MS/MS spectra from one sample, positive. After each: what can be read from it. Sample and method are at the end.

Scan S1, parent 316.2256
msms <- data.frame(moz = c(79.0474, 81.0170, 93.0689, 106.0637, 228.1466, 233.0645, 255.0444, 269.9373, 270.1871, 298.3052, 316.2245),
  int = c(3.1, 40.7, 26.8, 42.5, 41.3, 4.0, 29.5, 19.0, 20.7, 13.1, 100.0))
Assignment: The ion is C18H31NNaO2+. Another ion of the same compound would help confirm this. RT 422 s.

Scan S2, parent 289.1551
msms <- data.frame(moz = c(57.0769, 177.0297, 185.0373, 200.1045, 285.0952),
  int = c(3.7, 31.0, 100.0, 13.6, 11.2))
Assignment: Tentative composition C12H27NaO4P+. A better scan would help confirm this. Some main peaks are unassigned, so the spectrum may be mixed. RT 423 s.

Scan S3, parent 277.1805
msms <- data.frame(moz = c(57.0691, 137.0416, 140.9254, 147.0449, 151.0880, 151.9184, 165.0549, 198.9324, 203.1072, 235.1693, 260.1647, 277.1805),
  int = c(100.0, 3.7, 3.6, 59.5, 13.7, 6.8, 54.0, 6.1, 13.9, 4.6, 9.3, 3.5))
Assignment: Tentatively 3,5-Di-tert-butyl-4-hydroxycinnamic acid, (E)-, CC(C)(C)c1cc(C=CC(=O)O)cc(C(C)(C)C)c1O (C17H24O3, [M+H]+). Likely class: Cinnamic acids and derivatives. A better scan would help confirm this. (p = 0.66). RT 424 s.
Candidates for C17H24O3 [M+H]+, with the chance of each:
  0.66 3,5-Di-tert-butyl-4-hydroxycinnamic acid, (E)-, CC(C)(C)c1cc(C=CC(=O)O)cc(C(C)(C)C)c1O
  0.04 6,8-ditert-butyl-2-hydroxy-2,3-dihydrochromen-4-one, CC(C)(C)c1cc2c(c(C(C)(C)C)c1)OC(O)CC2=O
  0.30 something else

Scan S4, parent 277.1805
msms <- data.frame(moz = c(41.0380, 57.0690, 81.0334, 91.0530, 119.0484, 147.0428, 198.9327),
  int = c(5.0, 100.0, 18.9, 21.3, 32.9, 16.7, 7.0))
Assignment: Tentatively 3,5-Di-tert-butyl-4-hydroxycinnamic acid, (E)-, CC(C)(C)c1cc(C=CC(=O)O)cc(C(C)(C)C)c1O (C17H24O3, [M+H]+). Likely class: Cinnamic acids and derivatives. (p = 0.67). RT 424 s.
Candidates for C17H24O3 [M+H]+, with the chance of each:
  0.67 3,5-Di-tert-butyl-4-hydroxycinnamic acid, (E)-, CC(C)(C)c1cc(C=CC(=O)O)cc(C(C)(C)C)c1O
  0.04 3-(2,3-ditert-butyl-4-hydroxyphenyl)prop-2-enoic acid, CC(C)(C)c1c(O)ccc(C=CC(=O)O)c1C(C)(C)C
  0.29 something else

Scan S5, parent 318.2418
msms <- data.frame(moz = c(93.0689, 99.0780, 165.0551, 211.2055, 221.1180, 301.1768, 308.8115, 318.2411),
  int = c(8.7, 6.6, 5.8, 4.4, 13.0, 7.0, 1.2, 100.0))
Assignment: Tentative composition C18H33NNaO2+. Another ion of the same compound would help confirm this. RT 426 s.

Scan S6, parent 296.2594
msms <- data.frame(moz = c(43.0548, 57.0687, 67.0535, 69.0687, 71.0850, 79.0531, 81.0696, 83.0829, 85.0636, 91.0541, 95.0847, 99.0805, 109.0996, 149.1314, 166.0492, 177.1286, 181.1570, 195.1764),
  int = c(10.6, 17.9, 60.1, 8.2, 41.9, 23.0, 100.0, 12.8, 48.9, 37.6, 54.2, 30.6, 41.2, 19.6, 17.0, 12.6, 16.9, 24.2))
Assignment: Tentative composition C18H34NO2+. (p = 0.79). RT 426 s.

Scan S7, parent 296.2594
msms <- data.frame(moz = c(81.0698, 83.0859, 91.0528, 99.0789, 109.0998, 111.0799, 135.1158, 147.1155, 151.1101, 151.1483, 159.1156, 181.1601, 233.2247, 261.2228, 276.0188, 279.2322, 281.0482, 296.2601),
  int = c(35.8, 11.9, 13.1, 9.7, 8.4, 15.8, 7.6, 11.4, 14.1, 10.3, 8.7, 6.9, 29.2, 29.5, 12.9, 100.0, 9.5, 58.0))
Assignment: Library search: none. Ranked ion formulas (unconfirmed): C18H34NO2+ (53% of fragment height). Low-mass fragments fit 151.1483 C11H19+, 83.0859 C6H11+, 81.0698 C6H9+. RT 427 s.

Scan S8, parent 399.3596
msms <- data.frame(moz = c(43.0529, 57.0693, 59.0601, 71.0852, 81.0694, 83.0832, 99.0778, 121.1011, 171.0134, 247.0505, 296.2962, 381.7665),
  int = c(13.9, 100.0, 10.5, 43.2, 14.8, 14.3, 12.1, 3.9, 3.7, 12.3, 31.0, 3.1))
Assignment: Ion C23H47N2O3+, likely [M+H]+ of C23H46N2O3; structure open. (p = 0.86). RT 428 s.
Candidates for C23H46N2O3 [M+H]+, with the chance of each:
  0.30 pendecamaine, CCCCCCCCCCCCCCCC(=O)NCCC[N+](C)(C)CC(=O)[O-]
  0.70 something else

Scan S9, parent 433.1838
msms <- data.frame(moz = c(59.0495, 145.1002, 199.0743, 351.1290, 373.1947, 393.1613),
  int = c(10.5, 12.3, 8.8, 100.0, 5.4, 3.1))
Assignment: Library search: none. Ranked ion formulas (unconfirmed): C18H29N2O10+ (90% of fragment height). Low-mass fragments fit 145.1002 C11H13+, 59.0495 C3H7O+. RT 431 s.

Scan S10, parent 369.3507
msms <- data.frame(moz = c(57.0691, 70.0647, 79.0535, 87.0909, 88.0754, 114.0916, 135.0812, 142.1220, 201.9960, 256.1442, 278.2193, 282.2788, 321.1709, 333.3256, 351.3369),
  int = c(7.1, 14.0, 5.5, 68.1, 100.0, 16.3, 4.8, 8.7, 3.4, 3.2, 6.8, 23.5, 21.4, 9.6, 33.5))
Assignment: The ion is C22H45N2O2+. A better scan would help confirm this. (p = 0.97). RT 432 s.

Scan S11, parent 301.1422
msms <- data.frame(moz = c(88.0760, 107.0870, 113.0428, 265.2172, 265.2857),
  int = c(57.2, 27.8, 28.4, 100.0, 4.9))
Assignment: The ion is C16H22NaO4+. A better scan would help confirm this. Some main peaks are unassigned, so the spectrum may be mixed. RT 434 s.

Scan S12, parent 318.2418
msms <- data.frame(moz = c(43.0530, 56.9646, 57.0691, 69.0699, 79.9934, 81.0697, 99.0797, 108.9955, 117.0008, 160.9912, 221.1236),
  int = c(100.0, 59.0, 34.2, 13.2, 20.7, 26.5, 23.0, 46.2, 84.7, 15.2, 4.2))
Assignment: The ion is C18H33NNaO2+. Another ion of the same compound would help confirm this. Some main peaks are unassigned, so the spectrum may be mixed. RT 435 s.

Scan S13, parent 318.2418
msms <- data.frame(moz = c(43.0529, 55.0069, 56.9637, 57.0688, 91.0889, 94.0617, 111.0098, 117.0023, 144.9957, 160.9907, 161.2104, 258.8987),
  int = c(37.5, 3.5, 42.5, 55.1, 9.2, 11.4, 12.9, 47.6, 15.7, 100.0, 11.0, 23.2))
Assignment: The ion is C18H33NNaO2+. Another ion of the same compound would help confirm this. Some main peaks are unassigned, so the spectrum may be mixed. RT 437 s.

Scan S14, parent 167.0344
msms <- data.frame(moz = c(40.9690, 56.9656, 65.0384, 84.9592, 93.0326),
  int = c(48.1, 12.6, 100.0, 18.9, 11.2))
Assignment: Ion C8H7O4+, likely [M+H]+ of C8H6O4; structure open. (p = 0.79). RT 438 s.
Candidates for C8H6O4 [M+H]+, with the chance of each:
  0.06 4,5-dihydroxy-3H-2-benzofuran-1-one, O=C1OCc2c1ccc(O)c2O
  0.04 O=C1OCc2ccc(O)c(O)c21
  0.90 something else

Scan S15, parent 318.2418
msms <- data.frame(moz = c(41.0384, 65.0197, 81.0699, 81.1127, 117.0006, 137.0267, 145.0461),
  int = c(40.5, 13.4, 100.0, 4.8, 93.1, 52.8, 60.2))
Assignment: The ion is C18H33NNaO2+. Another ion of the same compound would help confirm this. RT 439 s.

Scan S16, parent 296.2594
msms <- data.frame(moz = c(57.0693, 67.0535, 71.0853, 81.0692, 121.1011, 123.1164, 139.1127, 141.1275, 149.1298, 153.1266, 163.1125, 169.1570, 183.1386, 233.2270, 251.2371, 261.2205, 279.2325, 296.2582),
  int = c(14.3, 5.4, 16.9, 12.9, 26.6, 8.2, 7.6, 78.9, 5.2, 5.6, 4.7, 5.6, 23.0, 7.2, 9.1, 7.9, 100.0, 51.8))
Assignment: The ion is C18H34NO2+. A better scan would help confirm this. (p = 0.97). RT 440 s.

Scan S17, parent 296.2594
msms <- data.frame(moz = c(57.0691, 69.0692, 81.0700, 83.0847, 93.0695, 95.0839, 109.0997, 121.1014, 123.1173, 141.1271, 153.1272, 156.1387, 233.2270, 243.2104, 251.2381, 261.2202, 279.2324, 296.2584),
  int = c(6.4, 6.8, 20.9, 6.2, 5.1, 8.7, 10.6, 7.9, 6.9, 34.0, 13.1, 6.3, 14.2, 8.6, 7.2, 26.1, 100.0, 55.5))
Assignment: The ion is C18H34NO2+. RT 442 s.

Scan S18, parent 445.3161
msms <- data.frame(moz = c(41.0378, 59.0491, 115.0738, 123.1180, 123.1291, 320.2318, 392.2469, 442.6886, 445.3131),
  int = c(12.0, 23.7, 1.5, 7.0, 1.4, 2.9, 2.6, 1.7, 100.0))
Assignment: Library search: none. No formula scored well. Low-mass fragments fit 59.0491 C3H7O+, 41.0378 C3H5+. RT 444 s.

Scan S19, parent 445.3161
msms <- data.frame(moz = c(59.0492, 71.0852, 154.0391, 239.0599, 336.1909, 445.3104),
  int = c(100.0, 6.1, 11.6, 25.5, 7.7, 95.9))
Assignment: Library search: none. No formula scored well. Low-mass fragments fit 71.0852 C5H11+, 59.0492 C3H7O+. RT 444 s.

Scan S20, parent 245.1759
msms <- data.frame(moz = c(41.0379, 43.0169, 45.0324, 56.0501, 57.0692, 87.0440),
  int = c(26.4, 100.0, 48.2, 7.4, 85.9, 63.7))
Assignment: Ion C13H25O4+, likely [M+H]+ of C13H24O4; structure open. (p = 0.78). RT 446 s.

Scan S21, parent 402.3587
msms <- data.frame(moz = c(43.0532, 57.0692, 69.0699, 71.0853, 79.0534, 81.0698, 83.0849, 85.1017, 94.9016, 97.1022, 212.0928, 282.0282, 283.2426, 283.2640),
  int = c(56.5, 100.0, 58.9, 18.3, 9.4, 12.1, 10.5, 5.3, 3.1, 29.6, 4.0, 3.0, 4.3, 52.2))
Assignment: The ion is C23H48NO4+. A better scan would help confirm this. (p = 0.97). RT 449 s.
Candidates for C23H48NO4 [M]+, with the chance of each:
  0.33 2-hexadecanoyloxyethyl-bis(2-hydroxyethyl)-methylazanium, CCCCCCCCCCCCCCCC(=O)OCC[N+](C)(CCO)CCO
  0.67 something else

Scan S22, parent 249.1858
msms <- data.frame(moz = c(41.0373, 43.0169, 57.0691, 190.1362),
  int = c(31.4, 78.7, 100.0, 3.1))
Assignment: Tentatively 3',5'-Bis(tert-butyl)-4'-hydroxyacetophenone, CC(=O)c1cc(C(C)(C)C)c(O)c(C(C)(C)C)c1 or a related isomer (C16H24O2, [M+H]+). (p = 0.61). RT 450 s.
Candidates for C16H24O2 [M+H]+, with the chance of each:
  0.47 3',5'-Bis(tert-butyl)-4'-hydroxyacetophenone, CC(=O)c1cc(C(C)(C)C)c(O)c(C(C)(C)C)c1
  0.53 something else

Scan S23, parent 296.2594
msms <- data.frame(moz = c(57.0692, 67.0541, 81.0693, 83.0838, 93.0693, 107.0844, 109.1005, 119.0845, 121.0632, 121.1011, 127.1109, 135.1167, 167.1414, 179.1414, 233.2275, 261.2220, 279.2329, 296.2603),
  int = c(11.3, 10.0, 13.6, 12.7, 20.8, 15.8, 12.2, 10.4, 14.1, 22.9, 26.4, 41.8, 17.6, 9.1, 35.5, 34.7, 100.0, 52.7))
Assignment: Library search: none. No formula scored well. Low-mass fragments fit 135.1167 C10H15+, 121.1011 C9H13+, 93.0693 C7H9+. RT 450 s.

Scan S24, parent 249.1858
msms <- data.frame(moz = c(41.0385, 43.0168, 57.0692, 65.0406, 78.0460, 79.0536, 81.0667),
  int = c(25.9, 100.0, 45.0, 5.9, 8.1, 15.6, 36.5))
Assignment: [M+H]+ of C16H24O2, probably 3',5'-Bis(tert-butyl)-4'-hydroxyacetophenone, CC(=O)c1cc(C(C)(C)C)c(O)c(C(C)(C)C)c1. A better scan would help confirm this. (p = 0.75). RT 452 s.
Candidates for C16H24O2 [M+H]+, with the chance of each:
  0.75 3',5'-Bis(tert-butyl)-4'-hydroxyacetophenone, CC(=O)c1cc(C(C)(C)C)c(O)c(C(C)(C)C)c1
  0.03 1-(2,3-ditert-butyl-4-hydroxyphenyl)ethanone, CC(=O)c1ccc(O)c(C(C)(C)C)c1C(C)(C)C
  0.22 something else

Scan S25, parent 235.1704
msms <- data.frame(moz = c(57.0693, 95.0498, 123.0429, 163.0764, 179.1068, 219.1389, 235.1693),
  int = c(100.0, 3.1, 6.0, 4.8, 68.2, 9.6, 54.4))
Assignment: [M+H]+ of C15H22O2, probably 3,5-Ditert-butyl-4-hydroxybenzaldehyde, CC(C)(C)c1cc(C=O)cc(C(C)(C)C)c1O. (p = 0.87). RT 454 s.
Candidates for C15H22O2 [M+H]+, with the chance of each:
  0.87 3,5-Ditert-butyl-4-hydroxybenzaldehyde, CC(C)(C)c1cc(C=O)cc(C(C)(C)C)c1O
  0.06 3,5-Di-tert-butylsalicylaldehyde, CC(C)(C)c1cc(C=O)c(O)c(C(C)(C)C)c1
  0.07 something else

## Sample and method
Mass spectrometer: 6545 Q-TOF LC/MS
Run type: blank
Title: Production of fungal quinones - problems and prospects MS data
Keywords: Penicillium, quinones, toluquinone, terreic acid, anthraquinones
